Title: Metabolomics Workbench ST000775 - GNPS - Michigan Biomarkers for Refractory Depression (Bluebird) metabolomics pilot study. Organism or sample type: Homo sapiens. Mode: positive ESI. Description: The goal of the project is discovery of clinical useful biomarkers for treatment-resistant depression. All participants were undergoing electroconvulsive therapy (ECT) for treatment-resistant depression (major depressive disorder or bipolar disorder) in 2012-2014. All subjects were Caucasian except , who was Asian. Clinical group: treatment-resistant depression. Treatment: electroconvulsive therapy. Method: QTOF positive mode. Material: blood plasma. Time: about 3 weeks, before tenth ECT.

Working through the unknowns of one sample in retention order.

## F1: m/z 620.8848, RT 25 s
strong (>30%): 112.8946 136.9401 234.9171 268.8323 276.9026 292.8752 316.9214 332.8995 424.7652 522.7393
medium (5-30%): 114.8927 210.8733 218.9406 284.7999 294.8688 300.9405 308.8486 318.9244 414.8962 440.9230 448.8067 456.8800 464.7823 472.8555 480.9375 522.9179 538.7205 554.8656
Likely inorganic or metal-containing ion.

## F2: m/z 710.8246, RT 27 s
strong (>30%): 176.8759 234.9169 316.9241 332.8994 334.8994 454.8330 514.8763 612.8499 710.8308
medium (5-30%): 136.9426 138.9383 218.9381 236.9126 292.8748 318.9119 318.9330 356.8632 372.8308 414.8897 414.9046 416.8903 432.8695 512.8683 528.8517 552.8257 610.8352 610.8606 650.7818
Likely salt cluster ion: C9H13O20PNa7K2+.

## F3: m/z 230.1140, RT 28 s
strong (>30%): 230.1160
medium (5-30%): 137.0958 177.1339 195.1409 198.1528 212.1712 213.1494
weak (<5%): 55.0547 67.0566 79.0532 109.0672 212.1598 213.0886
Neutral losses: NH3 to 213.0886. Low-mass fragments fit 55.0547 C4H7+. Formula: undetermined. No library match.

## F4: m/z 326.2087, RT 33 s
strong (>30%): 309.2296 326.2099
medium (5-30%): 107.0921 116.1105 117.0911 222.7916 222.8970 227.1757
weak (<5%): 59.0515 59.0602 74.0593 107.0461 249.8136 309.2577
Ion formula probably C19H29NNaO2+.

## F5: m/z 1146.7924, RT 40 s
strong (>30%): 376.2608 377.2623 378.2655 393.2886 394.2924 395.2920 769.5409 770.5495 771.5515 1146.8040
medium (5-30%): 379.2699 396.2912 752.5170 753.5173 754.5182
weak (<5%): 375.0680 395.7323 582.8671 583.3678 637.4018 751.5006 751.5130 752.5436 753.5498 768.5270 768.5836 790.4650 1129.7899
Ion formula probably C65H113NO13P+.
Peaks: 376.2608 C19H39NO4P+ | 378.2655 C22H36NO4+ | 395.2920 C20H44O5P+ | 769.5409 C43H78O9P+ | 1146.8040 C65H113NO13P+ precursor

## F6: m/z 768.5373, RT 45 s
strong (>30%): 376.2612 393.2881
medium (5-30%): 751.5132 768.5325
Ion formula probably C42H70N7O6+. Another ion of the same compound would help confirm this.
Peaks: 376.2612 C21H34N3O3+ | 393.2881 C21H37N4O3+ | 751.5132 C42H67N6O6+ | 768.5325 C42H70N7O6+ precursor

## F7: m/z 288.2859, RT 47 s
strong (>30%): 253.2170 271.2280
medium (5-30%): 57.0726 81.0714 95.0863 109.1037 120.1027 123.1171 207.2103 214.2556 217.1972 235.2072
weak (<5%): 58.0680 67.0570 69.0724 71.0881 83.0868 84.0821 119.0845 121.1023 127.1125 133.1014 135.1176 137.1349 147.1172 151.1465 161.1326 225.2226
Formula: undetermined. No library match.

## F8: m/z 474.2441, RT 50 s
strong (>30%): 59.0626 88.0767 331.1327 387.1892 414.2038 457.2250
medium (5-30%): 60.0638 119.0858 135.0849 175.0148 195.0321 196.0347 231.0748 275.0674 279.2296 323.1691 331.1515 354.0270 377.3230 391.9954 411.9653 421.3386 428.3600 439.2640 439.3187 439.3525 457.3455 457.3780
Low-mass fragments fit 119.0858 C9H11+, 88.0767 C4H10NO+. Formula: undetermined. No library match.
